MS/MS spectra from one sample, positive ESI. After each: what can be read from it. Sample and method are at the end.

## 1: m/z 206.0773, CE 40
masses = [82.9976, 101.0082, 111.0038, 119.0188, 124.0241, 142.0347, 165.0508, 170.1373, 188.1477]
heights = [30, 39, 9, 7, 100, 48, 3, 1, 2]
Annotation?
Likely magnesium adduct ion: MgC8H12N3O2+. (p = 0.51). Observed at 18.1 min.

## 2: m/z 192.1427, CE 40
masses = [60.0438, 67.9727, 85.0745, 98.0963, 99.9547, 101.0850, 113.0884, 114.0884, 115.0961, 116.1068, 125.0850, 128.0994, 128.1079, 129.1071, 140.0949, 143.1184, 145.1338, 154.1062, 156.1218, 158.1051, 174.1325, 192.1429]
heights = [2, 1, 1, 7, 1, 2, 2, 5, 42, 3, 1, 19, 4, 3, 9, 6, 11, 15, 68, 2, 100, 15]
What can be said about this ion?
Mass differences fit H2O to 174.1325, 2 H2O to 156.1218. No confident formula. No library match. Observed at 18.7 min.

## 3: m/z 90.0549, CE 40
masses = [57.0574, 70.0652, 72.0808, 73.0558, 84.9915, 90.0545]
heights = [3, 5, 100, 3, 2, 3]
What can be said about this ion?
The ion is C3H8NO2+. Some main peaks are unassigned, so the spectrum may be mixed. Observed at 18.9 min.

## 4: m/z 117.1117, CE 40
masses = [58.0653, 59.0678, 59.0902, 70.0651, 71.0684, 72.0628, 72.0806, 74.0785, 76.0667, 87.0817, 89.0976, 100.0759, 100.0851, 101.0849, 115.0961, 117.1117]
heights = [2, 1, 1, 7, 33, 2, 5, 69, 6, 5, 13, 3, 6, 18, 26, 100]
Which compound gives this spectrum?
Low-mass fragments fit 72.0806 C4H10N+, 70.0651 C4H8N+. No confident formula. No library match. Observed at 19.1 min.

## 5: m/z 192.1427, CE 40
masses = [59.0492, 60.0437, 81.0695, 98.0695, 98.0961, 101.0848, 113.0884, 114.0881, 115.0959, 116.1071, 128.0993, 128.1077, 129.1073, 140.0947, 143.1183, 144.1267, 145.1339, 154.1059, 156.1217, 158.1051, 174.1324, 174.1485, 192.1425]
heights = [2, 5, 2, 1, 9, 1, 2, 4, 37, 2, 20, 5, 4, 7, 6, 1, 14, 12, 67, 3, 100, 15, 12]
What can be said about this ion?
Mass differences fit H2O to 174.1324, 2 H2O to 156.1217. No confident formula. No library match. Observed at 19.1 min.

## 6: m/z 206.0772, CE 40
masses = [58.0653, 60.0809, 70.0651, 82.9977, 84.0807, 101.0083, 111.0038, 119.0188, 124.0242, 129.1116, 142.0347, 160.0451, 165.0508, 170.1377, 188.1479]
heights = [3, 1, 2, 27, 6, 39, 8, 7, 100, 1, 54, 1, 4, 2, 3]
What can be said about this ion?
Likely magnesium adduct ion: MgC8H12N3O2+. (p = 0.51) The spectrum may be mixed. Observed at 19.2 min.

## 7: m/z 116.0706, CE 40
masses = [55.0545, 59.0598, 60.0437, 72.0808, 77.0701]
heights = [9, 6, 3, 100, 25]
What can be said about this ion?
C5H10NO2+; most likely C5H9NO2 as [M+H]+. No structure assigned. (p = 0.90). Observed at 19.2 min.
Annotated peaks: 55.0545 C4H7+ (CH3NO2 lost); 72.0808 C4H10N+ (CO2 lost)

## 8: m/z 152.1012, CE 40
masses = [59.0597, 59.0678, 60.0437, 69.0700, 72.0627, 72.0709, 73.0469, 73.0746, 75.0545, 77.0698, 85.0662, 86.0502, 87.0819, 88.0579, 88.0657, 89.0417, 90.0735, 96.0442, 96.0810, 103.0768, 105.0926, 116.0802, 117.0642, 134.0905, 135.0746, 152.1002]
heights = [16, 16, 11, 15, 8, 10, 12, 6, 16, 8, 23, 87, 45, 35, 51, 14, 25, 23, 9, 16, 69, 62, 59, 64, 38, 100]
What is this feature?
Mass differences fit NH3 to 135.0746, H2O to 134.0905, H2O + NH3 to 117.0642, 2 H2O to 116.0802. Low-mass fragments fit 59.0597 C2H7N2+. No confident formula. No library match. Observed at 19.3 min.

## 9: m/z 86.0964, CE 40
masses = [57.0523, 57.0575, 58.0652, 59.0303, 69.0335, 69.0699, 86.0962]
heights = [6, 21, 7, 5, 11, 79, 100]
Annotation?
C5H12N+; most likely C5H11N as [M+H]+. No structure assigned. (p = 0.78). Observed at 19.6 min.
Annotated peaks: 58.0652 C3H8N+ (C2H4 lost); 69.0699 C5H9+ (NH3 lost); 86.0962 C5H12N+ precursor

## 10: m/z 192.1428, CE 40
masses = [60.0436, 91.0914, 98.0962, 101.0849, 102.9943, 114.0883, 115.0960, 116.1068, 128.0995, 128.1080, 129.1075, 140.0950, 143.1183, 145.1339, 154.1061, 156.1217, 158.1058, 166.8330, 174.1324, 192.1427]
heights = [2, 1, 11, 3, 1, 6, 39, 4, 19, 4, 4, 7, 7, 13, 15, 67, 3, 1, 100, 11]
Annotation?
Mass differences fit H2O to 174.1324, 2 H2O to 156.1217. No confident formula. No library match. Observed at 19.6 min.

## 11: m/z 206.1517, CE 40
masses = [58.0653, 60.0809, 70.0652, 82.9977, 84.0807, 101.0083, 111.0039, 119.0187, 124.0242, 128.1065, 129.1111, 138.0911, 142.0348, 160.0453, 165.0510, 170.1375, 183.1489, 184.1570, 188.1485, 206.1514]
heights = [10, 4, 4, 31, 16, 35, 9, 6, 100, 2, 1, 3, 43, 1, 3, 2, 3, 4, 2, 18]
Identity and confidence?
Likely multiply charged ion. This ion alone may not settle the call. (p = 0.90). Observed at 19.7 min.

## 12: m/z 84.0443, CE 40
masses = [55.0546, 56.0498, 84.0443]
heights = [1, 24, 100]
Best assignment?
C4H6NO+; most likely C4H5NO as [M+H]+. No structure assigned. (p = 0.80). Observed at 19.7 min.
Annotated peaks: 56.0498 C3H6N+ (CO lost); 84.0443 C4H6NO+ precursor

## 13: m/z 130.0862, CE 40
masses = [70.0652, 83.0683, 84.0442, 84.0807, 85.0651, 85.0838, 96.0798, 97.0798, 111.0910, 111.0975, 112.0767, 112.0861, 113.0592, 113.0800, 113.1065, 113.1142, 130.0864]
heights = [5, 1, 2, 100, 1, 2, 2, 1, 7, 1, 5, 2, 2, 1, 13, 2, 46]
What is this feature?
Mass differences fit CH2O2 to 84.0807. Low-mass fragments fit 84.0807 C5H10N+. No confident formula. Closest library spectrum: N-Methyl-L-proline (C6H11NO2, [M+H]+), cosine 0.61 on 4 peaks; too weak to name it. Observed at 19.9 min.

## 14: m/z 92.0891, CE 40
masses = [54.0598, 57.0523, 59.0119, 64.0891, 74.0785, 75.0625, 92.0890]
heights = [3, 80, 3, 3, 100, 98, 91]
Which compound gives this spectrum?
Mass differences fit NH3 to 75.0625, H2O to 74.0785, H2O + NH3 to 57.0523. No confident formula. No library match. Observed at 20.0 min.

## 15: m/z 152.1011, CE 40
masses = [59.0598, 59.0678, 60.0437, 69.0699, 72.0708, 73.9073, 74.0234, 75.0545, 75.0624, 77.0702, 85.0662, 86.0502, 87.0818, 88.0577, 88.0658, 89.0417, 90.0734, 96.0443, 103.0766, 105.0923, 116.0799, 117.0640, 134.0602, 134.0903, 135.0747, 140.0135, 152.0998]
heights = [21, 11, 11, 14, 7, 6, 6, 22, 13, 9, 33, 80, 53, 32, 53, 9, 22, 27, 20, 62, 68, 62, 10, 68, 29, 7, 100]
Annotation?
Mass differences fit NH3 to 135.0747, H2O to 134.0903, H2O + NH3 to 117.0640, 2 H2O to 116.0799. Low-mass fragments fit 59.0598 C2H7N2+. No confident formula. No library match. Observed at 20.2 min.

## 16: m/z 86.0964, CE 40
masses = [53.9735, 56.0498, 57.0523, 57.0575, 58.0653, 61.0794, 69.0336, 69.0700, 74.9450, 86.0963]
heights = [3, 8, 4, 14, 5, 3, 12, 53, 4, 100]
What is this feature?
C5H12N+; most likely C5H11N as [M+H]+. No structure assigned. (p = 0.78). Observed at 20.3 min.
Annotated peaks: 56.0498 C3H6N+ (C2H6 lost); 58.0653 C3H8N+ (C2H4 lost); 69.0700 C5H9+ (NH3 lost); 86.0963 C5H12N+ precursor

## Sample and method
Organism: Mus musculus
MS platform: Thermo Q Exactive Orbitrap
Preparation in this study: Organoids washed in PBS, flash-frozen; extracted with 80% methanol and freeze-thaw, speedvac dried, resuspended in 80% acetonitrile; HILIC (XBridge BEH Amide) Q Exactive Orbitrap, polarity switching, m/z 60-900, data-dependent MS2.
This injection: material: embryonic stem cell derived eye organoids; treatment: none (no isotopic labeling); extract: 80% methanol; strain: Rx-GFP knock-in EB5 embryonic stem cell line; genotype: wild type
Project: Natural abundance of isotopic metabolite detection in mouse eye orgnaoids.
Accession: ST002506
